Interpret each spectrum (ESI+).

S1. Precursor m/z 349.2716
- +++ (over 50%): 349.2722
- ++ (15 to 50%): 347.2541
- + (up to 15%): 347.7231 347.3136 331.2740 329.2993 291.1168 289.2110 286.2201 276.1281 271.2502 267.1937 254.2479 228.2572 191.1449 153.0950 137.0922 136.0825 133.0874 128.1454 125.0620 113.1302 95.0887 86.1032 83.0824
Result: Best ion formula, uncertain: C20H38NaO3+. Another ion of the same compound would help confirm this. It comes off at 448 s.

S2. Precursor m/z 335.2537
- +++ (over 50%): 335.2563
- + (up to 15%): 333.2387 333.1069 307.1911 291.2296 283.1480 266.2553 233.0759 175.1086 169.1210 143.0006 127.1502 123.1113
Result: Ion formula C19H36NaO3+; adduct and structure open. Another ion of the same compound would help confirm this. It comes off at 450 s.

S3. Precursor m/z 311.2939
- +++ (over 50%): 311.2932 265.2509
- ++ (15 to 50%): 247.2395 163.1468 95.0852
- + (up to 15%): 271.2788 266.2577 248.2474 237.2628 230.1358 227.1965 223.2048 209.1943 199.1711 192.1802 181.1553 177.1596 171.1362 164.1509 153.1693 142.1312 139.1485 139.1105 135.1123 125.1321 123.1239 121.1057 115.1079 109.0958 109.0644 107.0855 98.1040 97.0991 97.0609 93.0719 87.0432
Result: A weak lead: FA 18:1 ethyl ester, C20H38O2, [M+H]+. Estimated probability 0.55. It comes off at 459 s.
Annotated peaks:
- 87.0432: C4H7O2+
- 95.0852: C7H11+
- 107.0855: C8H11+
- 109.0644: C7H9O+
- 125.1321: C9H17+
- 139.1105: C9H15O+
- 139.1485: C10H19+
- 163.1468: C12H19+
- 223.2048: C15H27O+ loss of C5H12O
- 265.2509: C18H33O+ loss of C2H6O
- 311.2932: C20H39O2+ (precursor)

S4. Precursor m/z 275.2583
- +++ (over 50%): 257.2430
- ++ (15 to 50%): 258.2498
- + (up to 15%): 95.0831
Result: Best ion formula, uncertain: C16H35O3+. This scan alone may not settle the call. Some main peaks are unassigned, so the spectrum may be mixed. It comes off at 458 s.

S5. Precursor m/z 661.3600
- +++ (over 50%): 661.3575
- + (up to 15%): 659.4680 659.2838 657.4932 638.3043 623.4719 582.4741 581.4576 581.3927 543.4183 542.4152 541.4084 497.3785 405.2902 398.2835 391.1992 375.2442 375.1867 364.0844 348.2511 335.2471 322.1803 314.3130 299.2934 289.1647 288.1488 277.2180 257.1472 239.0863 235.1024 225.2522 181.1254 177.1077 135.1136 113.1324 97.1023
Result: Losses from the precursor: HPO3 to 581.3927. Small ions: 113.1324 C8H17+, 97.1023 C7H13+. No formula scored well. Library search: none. It comes off at 453 s.

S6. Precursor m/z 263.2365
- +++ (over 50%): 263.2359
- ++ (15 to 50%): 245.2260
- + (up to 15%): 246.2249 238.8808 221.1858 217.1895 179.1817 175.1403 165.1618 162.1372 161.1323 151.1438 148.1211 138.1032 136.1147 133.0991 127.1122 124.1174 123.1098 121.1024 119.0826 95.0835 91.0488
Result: Ion formula C18H31O+; adduct and structure open. It comes off at 450 s.

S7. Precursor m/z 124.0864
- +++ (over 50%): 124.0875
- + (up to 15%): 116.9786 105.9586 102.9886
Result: Best ion formula, uncertain: C6H10N3+. It comes off at 456 s.

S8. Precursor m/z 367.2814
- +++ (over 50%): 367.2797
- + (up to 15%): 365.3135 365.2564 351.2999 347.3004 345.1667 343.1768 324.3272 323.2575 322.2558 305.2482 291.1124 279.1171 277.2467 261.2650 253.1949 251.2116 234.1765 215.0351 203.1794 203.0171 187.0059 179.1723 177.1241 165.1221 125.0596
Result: Best ion formula, uncertain: C20H40NaO4+. Another ion of the same compound would help confirm this. It comes off at 450 s.

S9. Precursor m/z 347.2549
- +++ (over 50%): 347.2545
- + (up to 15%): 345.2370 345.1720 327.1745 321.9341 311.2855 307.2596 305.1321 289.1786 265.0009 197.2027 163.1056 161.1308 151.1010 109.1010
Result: Ion formula C20H36NaO3+; adduct and structure open. Another ion of the same compound would help confirm this. It comes off at 456 s.

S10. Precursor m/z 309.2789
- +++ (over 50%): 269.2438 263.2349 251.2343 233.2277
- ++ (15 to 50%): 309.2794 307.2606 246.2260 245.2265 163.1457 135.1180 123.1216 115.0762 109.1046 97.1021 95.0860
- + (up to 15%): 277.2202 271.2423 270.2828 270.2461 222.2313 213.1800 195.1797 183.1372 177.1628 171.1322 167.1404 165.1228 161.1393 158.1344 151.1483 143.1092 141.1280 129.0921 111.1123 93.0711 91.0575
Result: A weak lead: FA 18:2 ethyl ester, C20H36O2, [M+H]+. It comes off at 448 s.

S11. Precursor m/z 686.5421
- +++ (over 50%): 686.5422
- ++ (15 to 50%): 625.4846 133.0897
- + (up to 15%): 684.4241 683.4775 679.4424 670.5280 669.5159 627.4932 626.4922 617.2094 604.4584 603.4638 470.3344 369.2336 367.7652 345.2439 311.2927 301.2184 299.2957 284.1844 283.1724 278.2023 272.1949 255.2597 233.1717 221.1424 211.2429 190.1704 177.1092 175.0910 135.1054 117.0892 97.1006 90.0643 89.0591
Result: Best ion formula, uncertain: C35H76NO11+. Estimated probability 0.66. It comes off at 457 s.
Annotated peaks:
- 89.0591: C4H9O2+
- 97.1006: C7H13+
- 211.2429: C15H31+
- 283.1724: C12H27O7+
- 284.1844: C15H26NO4+
- 299.2957: C19H39O2+
- 311.2927: C20H39O2+
- 345.2439: C22H33O3+
- 470.3344: C22H48NO9+
- 625.4846: C33H69O10+ loss of C2H7NO
- 669.5159: C35H73O11+ loss of NH3
- 686.5422: C35H76NO11+ (precursor)

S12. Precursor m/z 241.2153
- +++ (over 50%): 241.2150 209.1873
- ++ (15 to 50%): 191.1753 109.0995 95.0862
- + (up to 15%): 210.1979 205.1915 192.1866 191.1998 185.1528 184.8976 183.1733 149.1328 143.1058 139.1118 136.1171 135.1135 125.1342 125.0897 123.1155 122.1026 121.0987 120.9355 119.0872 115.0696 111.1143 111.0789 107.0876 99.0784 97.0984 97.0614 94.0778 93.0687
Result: Best ion formula, uncertain: C15H29O2+. This scan alone may not settle the call. Some main peaks are unassigned, so the spectrum may be mixed. It comes off at 455 s.

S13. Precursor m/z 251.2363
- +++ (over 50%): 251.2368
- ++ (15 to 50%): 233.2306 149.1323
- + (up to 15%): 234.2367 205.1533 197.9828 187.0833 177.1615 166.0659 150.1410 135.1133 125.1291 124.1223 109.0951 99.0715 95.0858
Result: C17H31O+; most likely C17H30O as [M+H]+. No structure assigned. It comes off at 448 s.

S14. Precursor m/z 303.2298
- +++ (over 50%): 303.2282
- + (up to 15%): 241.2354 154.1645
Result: Ion formula C18H32NaO2+; adduct and structure open. Another ion of the same compound would help confirm this. It comes off at 451 s.

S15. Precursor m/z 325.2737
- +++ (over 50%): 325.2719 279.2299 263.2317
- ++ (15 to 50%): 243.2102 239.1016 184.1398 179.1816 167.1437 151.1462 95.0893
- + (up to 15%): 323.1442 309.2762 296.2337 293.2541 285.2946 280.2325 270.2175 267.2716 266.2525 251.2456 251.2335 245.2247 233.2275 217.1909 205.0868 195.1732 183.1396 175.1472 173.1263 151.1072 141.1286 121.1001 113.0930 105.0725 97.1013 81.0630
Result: Best ion formula, uncertain: C20H37O3+. It comes off at 453 s.

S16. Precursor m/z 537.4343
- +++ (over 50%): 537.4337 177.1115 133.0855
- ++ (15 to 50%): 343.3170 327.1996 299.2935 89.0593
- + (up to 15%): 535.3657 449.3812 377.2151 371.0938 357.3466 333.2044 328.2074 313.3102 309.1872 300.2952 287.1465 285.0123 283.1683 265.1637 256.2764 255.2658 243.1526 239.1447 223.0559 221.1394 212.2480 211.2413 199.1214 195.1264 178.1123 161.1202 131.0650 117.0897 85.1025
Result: C29H61O8+; most likely C29H60O8 as [M+H]+. No structure assigned. Class: Organooxygen compounds. This scan alone may not settle the call. Estimated probability 0.91. It comes off at 461 s.
Annotated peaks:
- 117.0897: C6H13O2+
- 211.2413: C15H31+
- 255.2658: C17H35O+
- 265.1637: C12H25O6+
- 299.2935: C19H39O2+
- 313.3102: C20H41O2+
- 327.1996: C14H31O8+
- 449.3812: C25H53O6+ loss of C4H8O2
- 537.4337: C29H61O8+ (precursor)
Possible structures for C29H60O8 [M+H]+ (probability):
- CCCCCCCCCCCCCCCOCCOCCOCCOCCOCCOCCOCCO: 0.26
- none of these: 0.74

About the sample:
Source: Homo sapiens
Instrument: maXis
Preparation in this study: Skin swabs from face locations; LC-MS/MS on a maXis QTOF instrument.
Material: facial skin swab
Treatment: Colgate facial cleanser
Time: day 14, 0 hours after use
Project: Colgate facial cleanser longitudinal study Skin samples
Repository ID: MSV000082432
